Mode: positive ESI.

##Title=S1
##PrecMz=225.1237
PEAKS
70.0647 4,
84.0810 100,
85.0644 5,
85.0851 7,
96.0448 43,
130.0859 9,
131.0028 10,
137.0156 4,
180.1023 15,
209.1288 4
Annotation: C11H17N2O3+; most likely C11H16N2O3 as [M+H]+. No structure assigned. Class: Carboxylic acids and derivatives. RT = 14 s.
Peak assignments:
- 84.0810: C5H10N+
- 85.0644: C5H9O+
- 96.0448: C5H6NO+
- 130.0859: C6H12NO2+ (C5H5NO lost)
- 180.1023: C10H14NO2+ (CH3NO lost)

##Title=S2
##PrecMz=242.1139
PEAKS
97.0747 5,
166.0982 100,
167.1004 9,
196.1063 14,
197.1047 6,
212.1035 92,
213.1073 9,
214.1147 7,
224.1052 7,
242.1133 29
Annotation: C10H16N3O4+; most likely C10H15N3O4 as [M+H]+. No structure assigned. RT = 24 s.
Peak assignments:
- 166.0982: C8H12N3O+ (C2H4O3 lost)
- 212.1035: C9H14N3O3+ (CH2O lost)
- 242.1133: C10H16N3O4+ precursor

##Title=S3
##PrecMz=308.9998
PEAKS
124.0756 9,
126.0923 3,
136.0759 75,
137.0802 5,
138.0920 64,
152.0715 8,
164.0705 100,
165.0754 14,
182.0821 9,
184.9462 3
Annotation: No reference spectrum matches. Candidate ion formulas, none certain: C10H15BrClN2O2+ 0.10. RT = 159 s

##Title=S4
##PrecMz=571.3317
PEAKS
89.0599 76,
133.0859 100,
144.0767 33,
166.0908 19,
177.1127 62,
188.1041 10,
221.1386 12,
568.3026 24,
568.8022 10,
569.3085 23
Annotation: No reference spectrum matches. No formula scored well. Fragments with one fitting formula: 144.0767 C5H10N3O2+, 133.0859 C6H13O3+, 89.0599 C4H9O2+. Often a marker: 133.0859 (polyethylene glycol unit), 89.0599 (polyethylene glycol unit); isomers are possible. RT = 170 s

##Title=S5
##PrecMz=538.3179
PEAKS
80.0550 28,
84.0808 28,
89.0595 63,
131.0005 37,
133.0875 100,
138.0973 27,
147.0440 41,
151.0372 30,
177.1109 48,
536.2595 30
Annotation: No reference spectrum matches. No formula scored well. Fragments with one fitting formula: 89.0595 C4H9O2+, 84.0808 C5H10N+. Often a marker: 89.0595 (polyethylene glycol unit), 84.0808 (lysine or pipecolate immonium); isomers are possible. RT = 170 s

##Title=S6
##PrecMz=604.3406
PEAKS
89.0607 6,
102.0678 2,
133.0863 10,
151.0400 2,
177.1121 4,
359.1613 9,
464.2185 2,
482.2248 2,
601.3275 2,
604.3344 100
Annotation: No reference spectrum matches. No formula scored well. Fragments with one fitting formula: 133.0863 C6H13O3+. Often a marker: 133.0863 (polyethylene glycol unit); isomers are possible. RT = 171 s

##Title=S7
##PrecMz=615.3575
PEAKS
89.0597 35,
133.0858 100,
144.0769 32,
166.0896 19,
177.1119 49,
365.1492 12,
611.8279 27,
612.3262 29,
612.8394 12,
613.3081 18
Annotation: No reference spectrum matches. No formula scored well. Fragments with one fitting formula: 144.0769 C5H10N3O2+, 133.0858 C6H13O3+, 89.0597 C4H9O2+. Often a marker: 133.0858 (polyethylene glycol unit), 89.0597 (polyethylene glycol unit); isomers are possible. RT = 171 s

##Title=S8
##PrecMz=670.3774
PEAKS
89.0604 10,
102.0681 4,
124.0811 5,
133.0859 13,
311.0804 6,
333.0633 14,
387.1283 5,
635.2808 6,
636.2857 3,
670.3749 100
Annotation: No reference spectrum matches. No formula scored well. Fragments with one fitting formula: 133.0859 C6H13O3+, 89.0604 C4H9O2+. Often a marker: 133.0859 (polyethylene glycol unit), 89.0604 (polyethylene glycol unit); isomers are possible. RT = 173 s

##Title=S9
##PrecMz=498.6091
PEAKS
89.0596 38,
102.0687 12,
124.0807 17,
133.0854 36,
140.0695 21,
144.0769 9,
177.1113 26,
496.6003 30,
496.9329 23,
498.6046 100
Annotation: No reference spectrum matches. No formula scored well. Fragments with one fitting formula: 144.0769 C5H10N3O2+, 89.0596 C4H9O2+. Often a marker: 89.0596 (polyethylene glycol unit); isomers are possible. RT = 175 s

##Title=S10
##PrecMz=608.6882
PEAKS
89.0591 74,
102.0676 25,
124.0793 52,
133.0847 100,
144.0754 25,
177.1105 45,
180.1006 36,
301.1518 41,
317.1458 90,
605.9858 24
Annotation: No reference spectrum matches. No formula scored well. RT = 179 s

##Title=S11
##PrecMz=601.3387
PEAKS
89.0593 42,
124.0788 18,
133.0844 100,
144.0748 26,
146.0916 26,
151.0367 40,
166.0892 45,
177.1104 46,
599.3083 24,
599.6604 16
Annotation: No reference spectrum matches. No formula scored well. RT = 180 s

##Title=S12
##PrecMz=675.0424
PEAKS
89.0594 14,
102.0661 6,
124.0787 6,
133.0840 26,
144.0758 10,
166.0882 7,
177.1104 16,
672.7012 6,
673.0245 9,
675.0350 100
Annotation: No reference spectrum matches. No formula scored well. Fragments with one fitting formula: 102.0661 C3H8N3O+, 89.0594 C4H9O2+. Often a marker: 89.0594 (polyethylene glycol unit); isomers are possible. RT = 181 s

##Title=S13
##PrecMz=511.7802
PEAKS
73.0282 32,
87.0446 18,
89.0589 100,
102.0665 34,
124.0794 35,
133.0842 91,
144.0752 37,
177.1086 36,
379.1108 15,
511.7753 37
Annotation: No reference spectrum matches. No formula scored well. Fragments with one fitting formula: 102.0665 C3H8N3O+, 87.0446 C4H7O2+, 73.0282 C3H5O2+. RT = 181 s

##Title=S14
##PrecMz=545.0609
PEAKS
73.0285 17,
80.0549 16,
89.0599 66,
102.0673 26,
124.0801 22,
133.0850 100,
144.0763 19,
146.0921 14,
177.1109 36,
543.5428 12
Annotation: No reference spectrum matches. No formula scored well. Fragments with one fitting formula: 89.0599 C4H9O2+, 73.0285 C3H5O2+. Often a marker: 89.0599 (polyethylene glycol unit); isomers are possible. RT = 183 s

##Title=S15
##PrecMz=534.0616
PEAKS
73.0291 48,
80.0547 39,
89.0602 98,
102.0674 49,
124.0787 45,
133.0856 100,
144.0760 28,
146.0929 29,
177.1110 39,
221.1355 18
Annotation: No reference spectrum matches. No formula scored well. Fragments with one fitting formula: 146.0929 C5H12N3O2+, 89.0602 C4H9O2+, 73.0291 C3H5O2+. Often a marker: 89.0602 (polyethylene glycol unit); isomers are possible. RT = 183 s

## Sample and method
This injection: blank injection
